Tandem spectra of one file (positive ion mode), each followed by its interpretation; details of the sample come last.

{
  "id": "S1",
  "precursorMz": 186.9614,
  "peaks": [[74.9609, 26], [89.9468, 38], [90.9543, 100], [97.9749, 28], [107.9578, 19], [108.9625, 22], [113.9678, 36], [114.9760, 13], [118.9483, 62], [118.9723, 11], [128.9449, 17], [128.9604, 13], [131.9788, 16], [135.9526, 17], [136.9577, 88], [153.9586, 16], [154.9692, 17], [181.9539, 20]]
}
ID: Reads as inorganic or metal-containing ion. A better scan would help confirm this. Confidence 0.78. Eluted at 0.2 min.

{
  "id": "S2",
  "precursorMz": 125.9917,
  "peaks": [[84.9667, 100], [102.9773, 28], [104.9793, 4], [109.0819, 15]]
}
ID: Reads as inorganic or metal-containing ion. A better scan would help confirm this. Confidence 0.70. Eluted at 0.2 min.

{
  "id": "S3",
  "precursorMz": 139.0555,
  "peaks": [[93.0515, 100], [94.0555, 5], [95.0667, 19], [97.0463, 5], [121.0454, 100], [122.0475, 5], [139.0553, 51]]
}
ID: Mass differences fit H2O to 121.0454, CO2 to 95.0667, CH2O2 to 93.0515. No confident formula. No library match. Eluted at 0.3 min.

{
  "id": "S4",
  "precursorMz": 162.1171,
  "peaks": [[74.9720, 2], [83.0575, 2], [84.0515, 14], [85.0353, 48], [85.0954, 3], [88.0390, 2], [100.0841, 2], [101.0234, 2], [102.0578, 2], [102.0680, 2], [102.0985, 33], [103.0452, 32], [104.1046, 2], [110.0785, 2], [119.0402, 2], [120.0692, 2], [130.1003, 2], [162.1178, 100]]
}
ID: Mass differences fit C3H9N to 103.0452. No confident formula. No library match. Eluted at 0.3 min.

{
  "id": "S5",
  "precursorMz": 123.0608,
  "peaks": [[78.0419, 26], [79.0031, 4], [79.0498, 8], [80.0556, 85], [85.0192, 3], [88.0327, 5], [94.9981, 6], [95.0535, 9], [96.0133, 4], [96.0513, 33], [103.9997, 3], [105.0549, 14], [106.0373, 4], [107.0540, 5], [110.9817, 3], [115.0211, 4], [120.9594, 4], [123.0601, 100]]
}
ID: Mass differences fit HCN to 96.0513, HNCO to 80.0556. No confident formula. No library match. Eluted at 0.6 min.

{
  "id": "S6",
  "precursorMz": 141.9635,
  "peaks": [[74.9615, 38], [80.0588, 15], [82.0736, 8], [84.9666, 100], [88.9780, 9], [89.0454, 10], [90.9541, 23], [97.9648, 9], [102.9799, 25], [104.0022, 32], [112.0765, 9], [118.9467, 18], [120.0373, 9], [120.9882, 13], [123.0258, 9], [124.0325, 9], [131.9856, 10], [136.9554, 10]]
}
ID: Reads as inorganic or metal-containing ion. A better scan would help confirm this. Confidence 0.78. Eluted at 0.8 min.

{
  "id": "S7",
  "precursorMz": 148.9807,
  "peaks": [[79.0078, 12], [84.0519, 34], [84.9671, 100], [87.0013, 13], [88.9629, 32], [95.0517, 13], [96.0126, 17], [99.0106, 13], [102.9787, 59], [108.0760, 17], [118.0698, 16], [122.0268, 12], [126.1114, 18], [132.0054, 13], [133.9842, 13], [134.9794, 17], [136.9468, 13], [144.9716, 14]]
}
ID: Reads as inorganic or metal-containing ion. A better scan would help confirm this. Confidence 0.75. Eluted at 0.8 min.

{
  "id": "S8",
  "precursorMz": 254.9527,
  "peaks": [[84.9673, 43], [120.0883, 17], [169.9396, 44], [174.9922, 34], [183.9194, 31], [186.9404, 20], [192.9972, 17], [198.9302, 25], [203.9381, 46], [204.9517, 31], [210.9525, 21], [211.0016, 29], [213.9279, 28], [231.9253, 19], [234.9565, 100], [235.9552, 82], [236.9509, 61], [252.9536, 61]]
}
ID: Reads as inorganic or metal-containing ion. A better scan would help confirm this. Confidence 0.78. Eluted at 0.9 min.

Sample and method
Sample origin: Mus musculus
Mass spectrometer: impact
Treatment: Leishmania major infection
Time: 8 weeks post-infection
Material: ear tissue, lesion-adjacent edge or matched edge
Extract: aqueous (50% methanol)
Project: Leishmania major ear infection Apr 2017
Keywords: cutaneous leishmaniasis, ear
